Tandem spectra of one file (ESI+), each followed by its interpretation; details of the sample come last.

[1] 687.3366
strong (>30%): 43.017 [C2H3O+] 57.069 [C4H9+] 83.049 [C5H7O+] 143.085 [C11H11+] 161.095 [C11H13O+] 171.079 [C12H11O+] 189.090 [C12H13O2+] 213.090 [C14H13O2+] 231.100
medium (5-30%): 125.059 [C7H9O2+] 147.080 [C10H11O+] 170.071 173.096 [C12H13O+] 185.095 [C13H13O+] 188.083 215.107 [C14H15O2+] 237.087 [C14H14NaO2+] 251.089 253.082 [C14H14NaO3+] 277.107 [C15H17O5+] 337.177 401.158
Assignment: Ion formula probably C35H52NaO12+. This scan alone may not settle the call. Estimated probability 0.71. RT 4.5 min.

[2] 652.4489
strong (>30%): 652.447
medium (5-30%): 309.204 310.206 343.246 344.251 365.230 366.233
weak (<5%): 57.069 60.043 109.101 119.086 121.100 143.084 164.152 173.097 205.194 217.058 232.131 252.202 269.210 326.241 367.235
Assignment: Ion formula probably C35H64NaO9+. Likely class: Glycerolipids. The selected precursor is its M+1 isotope peak. Estimated probability 0.86. RT 4.7 min.

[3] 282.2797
strong (>30%): 282.279 [C18H36NO+ precursor]
medium (5-30%): 57.070 [C4H9+] 69.070 [C5H9+] 81.069 [C6H9+] 95.085 [C7H11+] 97.101 [C7H13+] 109.101 [C8H13+] 111.116 [C8H15+] 247.242 [C18H31+ (H2O + NH3 lost)] 265.253 [C18H33O+ (NH3 lost)]
weak (<5%): 71.085 [C5H11+] 83.084 [C6H11+] 111.081 [C7H11O+] 114.091 [C6H12NO+] 121.101 [C9H13+] 125.131 [C9H17+] 128.106 [C7H14NO+] 135.115 163.148 177.165 184.169 [C11H22NO+ (C7H14 lost)] 226.217 [C14H28NO+ (C4H8 lost)]
Assignment: A weak lead: FA 18:1 amide, C18H35NO, [M+H]+. Estimated probability 0.61. RT 4.6 min.

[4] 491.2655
strong (>30%): 57.070 [C4H9+] 127.111 [C8H15O+] 143.086 [C11H11+] 161.096 [C11H13O+] 171.080 [C12H11O+] 189.090 [C12H13O2+] 217.085 [C13H13O3+] 231.102 [C14H15O3+] 277.105 [C15H17O5+]
medium (5-30%): 43.018 [C2H3O+] 147.079 [C10H11O+] 160.086 172.087 173.096 [C12H13O+] 188.084 199.076 [C13H11O2+] 205.085 [C12H13O3+] 213.090 [C14H13O2+] 215.106 [C14H15O2+] 233.117 [C14H17O3+] 259.096 [C15H15O4+] 377.196 [C21H29O6+]
Assignment: Ion C27H39O8+, likely [M+H]+ of C27H38O8; structure open. This scan alone may not settle the call. Estimated probability 0.76. RT 4.3 min.

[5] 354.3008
strong (>30%): 70.065 [C4H8N+]
medium (5-30%): 43.053 [C3H7+] 57.069 [C4H9+] 116.070 [C5H10NO2+]
weak (<5%): 41.038 55.054 67.053 [C5H7+] 81.070 83.086 85.100 95.083
Assignment: Likely N-Palmitoyl proline, CCCCCCCCCCCCCCCC(=O)N1CCCC1C(=O)O or a close isomer (C21H39NO3, [M+H]+). Likely class: Carboxylic acids and derivatives. Estimated probability 0.76. RT 4.6 min.
Ranked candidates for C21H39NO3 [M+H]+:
- N-Palmitoyl proline, CCCCCCCCCCCCCCCC(=O)N1CCCC1C(=O)O (0.76)
- something else (0.24)

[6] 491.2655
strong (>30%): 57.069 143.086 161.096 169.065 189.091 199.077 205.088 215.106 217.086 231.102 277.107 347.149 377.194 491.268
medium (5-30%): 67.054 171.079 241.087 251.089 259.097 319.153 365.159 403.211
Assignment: Small ions: 143.086 C11H11+, 67.054 C5H7+, 57.069 C4H9+. RT 4.3 min.

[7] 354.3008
strong (>30%): 70.065 [C4H8N+] 116.071 [C5H10NO2+] 354.300 [C21H40NO3+ precursor]
weak (<5%): 71.087 85.101 116.110 308.293
Assignment: Likely N-Palmitoyl proline, CCCCCCCCCCCCCCCC(=O)N1CCCC1C(=O)O or a close isomer (C21H39NO3, [M+H]+). Likely class: Carboxylic acids and derivatives. Estimated probability 0.77. RT 4.7 min.
Ranked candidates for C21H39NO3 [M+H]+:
- N-Palmitoyl proline, CCCCCCCCCCCCCCCC(=O)N1CCCC1C(=O)O (0.77)
- something else (0.23)

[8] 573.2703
strong (>30%): 83.049 [C5H7O+ (piece *C(=O)C(C)=CC)] 237.146 473.215
medium (5-30%): 283.152 291.123 [C16H19O5+ (piece *C(C)C(OC(=O)C(C)=CC)c1cc(OC)c2c(c1)OCO2)] 573.268 [C29H42NaO10+ precursor]
weak (<5%): 55.054 127.111 215.068 215.164 238.149
Assignment: Likely Neohelmanthicin B, CC=C(C)C(=O)OC(c1cc(OC)c2c(c1)OCO2)C(C)OC(=O)C(C)(O)C(C)OC(=O)CCCCCCC (C29H42O10, [M+Na]+). Likely class: Benzodioxoles. Estimated probability 0.71. RT 4.4 min.
Ranked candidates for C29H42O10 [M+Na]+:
- Neohelmanthicin B, CC=C(C)C(=O)OC(c1cc(OC)c2c(c1)OCO2)C(C)OC(=O)C(C)(O)C(C)OC(=O)CCCCCCC (0.71)
- something else (0.29)

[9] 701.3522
strong (>30%): 57.069 [C4H9+] 123.117 [C9H15+] 143.085 [C11H11+] 189.090 [C12H13O2+] 231.100 237.088 [C14H14NaO2+] 391.245
medium (5-30%): 43.017 [C2H3O+] 147.080 [C10H11O+] 161.094 171.078 [C10H12NaO+] 185.094 [C11H14NaO+] 195.077 [C12H12NaO+] 205.085 [C12H13O3+] 213.091 [C14H13O2+] 255.099 259.096 [C15H15O4+] 277.105 281.079 333.204 335.217 [C18H32NaO4+] 613.367
Assignment: [M+Na]+ of C36H54O12; a weak lead is CC=C(C)C(=O)OC1C(C)=C2C(C1OC(=O)CCCCCCC)C(C)(OC(=O)CCC)CC(OC(=O)CCC)C1(O)C2OC(=O)C1(C)O or something close to it. Likely class: Carboxylic acids and derivatives. This scan alone may not settle the call. Estimated probability 0.50. RT 4.7 min.

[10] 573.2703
strong (>30%): 237.146 [C12H22NaO3+] 473.215
medium (5-30%): 55.054 [C4H7+] 83.049 [C5H7O+ (piece *C(=O)C(C)=CC)] 283.150 [C13H24NaO5+] 291.123 [C16H19O5+ (piece *C(C)C(OC(=O)C(C)=CC)c1cc(OC)c2c(c1)OCO2)] 573.266 [C29H42NaO10+ precursor]
weak (<5%): 127.110 215.067 215.162 237.204 238.149 243.157
Assignment: Likely Neohelmanthicin B, CC=C(C)C(=O)OC(c1cc(OC)c2c(c1)OCO2)C(C)OC(=O)C(C)(O)C(C)OC(=O)CCCCCCC (C29H42O10, [M+Na]+). Likely class: Benzodioxoles. Estimated probability 0.71. RT 4.5 min.
Ranked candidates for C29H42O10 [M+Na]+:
- Neohelmanthicin B, CC=C(C)C(=O)OC(c1cc(OC)c2c(c1)OCO2)C(C)OC(=O)C(C)(O)C(C)OC(=O)CCCCCCC (0.71)
- something else (0.29)

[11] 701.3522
strong (>30%): 701.351 [C36H54NaO12+ precursor]
medium (5-30%): 351.193 383.146 541.276 601.296 641.328 [C34H50NaO10+ (C2H4O2 lost)]
weak (<5%): 83.049 [C5H7O+] 144.090 217.086 [C13H13O3+] 231.100 237.088 [C14H14NaO2+] 253.083 [C14H14NaO3+] 293.113 [C17H18NaO3+] 339.152 355.152 401.136 401.155 [C20H26NaO7+] 483.199 [C25H32NaO8+] 497.287 542.281 602.307 657.335
Assignment: Ion formula probably C36H54NaO12+. Estimated probability 0.90. RT 4.7 min.

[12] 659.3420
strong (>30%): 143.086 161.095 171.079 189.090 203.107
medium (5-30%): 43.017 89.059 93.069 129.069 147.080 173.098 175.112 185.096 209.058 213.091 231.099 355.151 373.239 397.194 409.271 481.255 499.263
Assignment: Small ions: 143.086 C11H11+, 129.069 C10H9+, 93.069 C7H9+, 89.059 C4H9O2+, 43.017 C2H3O+. RT 4.7 min.

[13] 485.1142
strong (>30%): 57.069 [C4H9+] 67.053 [C5H7+] 71.084 83.048 [C5H7O+] 85.102 [C6H13+] 91.054 [C7H7+] 95.083 98.983 107.084 121.100 [C9H13+] 186.220 208.034 [C9H6F3NNa+] 209.037 282.053 323.222
medium (5-30%): 95.131 121.133 123.081 282.085 286.049 343.151 [C21H21F2O2+]
weak (<5%): 83.099
Assignment: Ion formula probably C23H21F3N2NaO3S+. This ion alone may not settle the call. Estimated probability 0.70. RT 4.4 min.

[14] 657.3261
strong (>30%): 657.324 [C34H50NaO11+ precursor]
medium (5-30%): 497.248 [C27H38NaO7+] 597.301 [C32H46NaO9+ (C2H4O2 lost)]
weak (<5%): 253.082 [C14H14NaO3+] 267.098 [C15H16NaO3+] 298.181 313.140 [C17H22NaO4+] 343.246 353.137 379.188 397.199 413.195 453.184 [C24H30NaO7+] 498.254 509.234 557.271 598.304 598.560 612.024 638.494 653.897
Assignment: Ion formula probably C34H50NaO11+. Estimated probability 0.56. RT 4.6 min.
Ranked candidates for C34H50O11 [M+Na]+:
- COC1C(O)C(C)OC(OC2CCC3(C)C(CCC4C3CCC3(C)C(C5=CC(=O)OC5)C(OC(C)=O)CC43O)C2)C1OC(C)=O (0.12)
- something else (0.88)

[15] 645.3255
strong (>30%): 143.085 [C11H11+] 147.080 [C10H11O+] 161.096 [C11H13O+] 171.080 [C12H11O+] 185.096 [C13H13O+] 189.090 [C12H13O2+] 341.138
medium (5-30%): 43.017 [C2H3O+] 55.054 [C4H7+] 57.069 [C4H9+] 83.049 [C5H7O+] 127.111 [C8H15O+] 157.102 [C12H13+] 203.106 [C13H15O2+] 205.086 [C12H13O3+] 210.066 213.091 [C14H13O2+] 231.101 [C14H15O3+] 253.083 297.110 397.198 467.240 [C26H36NaO6+]
Assignment: Ion formula probably C33H50NaO11+. This scan alone may not settle the call. Estimated probability 0.72. RT 4.6 min.

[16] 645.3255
strong (>30%): 43.017 [C2H3O+] 143.085 [C11H11+] 147.080 [C10H11O+] 161.096 [C11H13O+] 171.080 [C12H11O+] 187.074 [C12H11O2+] 189.090 [C12H13O2+] 205.086 [C12H13O3+] 231.102 [C14H15O3+] 341.135 397.198
medium (5-30%): 55.054 [C4H7+] 57.069 [C4H9+] 83.049 [C5H7O+] 128.064 185.097 [C13H13O+] 195.062 [C8H12NaO4+] 203.106 [C13H15O2+] 213.090 [C14H13O2+] 249.110 253.080 297.106
Assignment: Ion formula probably C33H50NaO11+. This scan alone may not settle the call. Estimated probability 0.74. RT 4.6 min.

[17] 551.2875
strong (>30%): 57.070 [C4H9+] 127.111 [C8H15O+] 143.085 [C11H11+] 161.096 [C11H13O+] 189.091 [C12H13O2+] 199.075 [C13H11O2+] 217.086 [C13H13O3+] 231.102 [C14H15O3+] 277.107 [C15H17O5+]
medium (5-30%): 109.101 [C8H13+] 160.087 171.080 [C12H11O+] 173.096 [C12H13O+] 185.096 [C13H13O+] 205.086 [C12H13O3+] 213.091 [C14H13O2+] 215.107 [C14H15O2+] 233.080 [C13H13O4+] 249.112 [C14H17O4+] 251.091 [C13H15O5+] 259.096 [C15H15O4+] 377.195 [C21H29O6+]
Assignment: Ion C29H43O10+, likely [M+H]+ of C29H42O10; structure open. Estimated probability 0.81. RT 4.3 min.
Ranked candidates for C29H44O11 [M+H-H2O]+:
- CCCCCCCC(=O)OC1C(O)C(C)=C2C1C(C)(OC(C)=O)CC(OC(=O)CCC)C1(O)C2OC(=O)C1(C)O (0.11)
- something else (0.89)

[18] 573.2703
strong (>30%): 83.049 [C5H7O+ (piece *C(=O)C(C)=CC)]
medium (5-30%): 55.054 [C4H7+] 57.070 [C4H9+] 127.111 [C8H15O+ (piece *C(=O)CCCCCCC)] 237.146 [C12H22NaO3+]
weak (<5%): 83.094 109.102 133.065 137.060 147.043 209.081 [C11H13O4+] 243.158 473.214
Assignment: Likely Neohelmanthicin B, CC=C(C)C(=O)OC(c1cc(OC)c2c(c1)OCO2)C(C)OC(=O)C(C)(O)C(C)OC(=O)CCCCCCC (C29H42O10, [M+Na]+). Estimated probability 0.77. RT 4.3 min.
Ranked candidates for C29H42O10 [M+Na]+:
- Neohelmanthicin B, CC=C(C)C(=O)OC(c1cc(OC)c2c(c1)OCO2)C(C)OC(=O)C(C)(O)C(C)OC(=O)CCCCCCC (0.77)
- something else (0.23)

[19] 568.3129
strong (>30%): 215.164 [C12H23O3+] 451.233 [C24H35O8+]
medium (5-30%): 127.111 [C8H15O+] 243.159 [C13H23O4+] 279.123 [C15H19O5+] 433.221 [C24H33O7+]
weak (<5%): 57.070 209.081 215.238 261.111 [C15H17O4+] 307.117 452.237
Assignment: Ion formula probably C29H46NO10+. Estimated probability 0.69. RT 4.4 min.
Ranked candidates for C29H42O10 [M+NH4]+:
- Neohelmanthicin B, CC=C(C)C(=O)OC(c1cc(OC)c2c(c1)OCO2)C(C)OC(=O)C(C)(O)C(C)OC(=O)CCCCCCC (0.39)
- something else (0.61)

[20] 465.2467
strong (>30%): 43.054 [C3H7+] 57.070 [C4H9+] 67.054 [C5H7+] 69.069 [C5H9+] 81.070 [C6H9+] 83.085 [C6H11+] 95.085 [C7H11+] 97.064 [C6H9O+] 97.100 [C7H13+] 109.101 [C8H13+] 121.100 [C9H13+] 135.117 [C10H15+] 139.111 [C9H15O+] 223.204
medium (5-30%): 55.054 [C4H7+] 71.086 [C5H11+] 107.085 [C8H11+] 111.080 [C7H11O+] 123.116 [C9H15+] 163.146 205.197 209.028 [C6H9O8+]
Assignment: Ion C23H38NaO8+, likely [M+Na]+ of C23H38O8; structure open. This scan alone may not settle the call. Estimated probability 0.92. RT 4.6 min.
Ranked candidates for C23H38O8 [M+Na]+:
- O=C(O)CCC(=O)OCC1COC(=O)CCCCCCCCCCCCCCC(=O)O1 (in silico) (0.15)
- something else (0.85)

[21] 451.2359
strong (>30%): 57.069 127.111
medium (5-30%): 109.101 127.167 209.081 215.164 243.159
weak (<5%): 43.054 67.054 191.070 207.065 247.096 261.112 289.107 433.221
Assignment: Small ions: 109.101 C8H13+, 57.069 C4H9+. Ranked ion formulas (unconfirmed): C24H35O8+ (96% of fragment height). RT 4.4 min.

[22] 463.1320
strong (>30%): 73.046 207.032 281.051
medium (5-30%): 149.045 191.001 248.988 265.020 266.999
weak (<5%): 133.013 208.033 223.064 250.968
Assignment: Reads as siloxane background ion. Estimated probability 0.95. RT 4.4 min.

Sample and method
Organism or sample type: Thapsia garganica
Preparation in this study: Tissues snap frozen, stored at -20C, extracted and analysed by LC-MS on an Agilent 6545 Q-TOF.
Project: Thapsia Chemical Defense
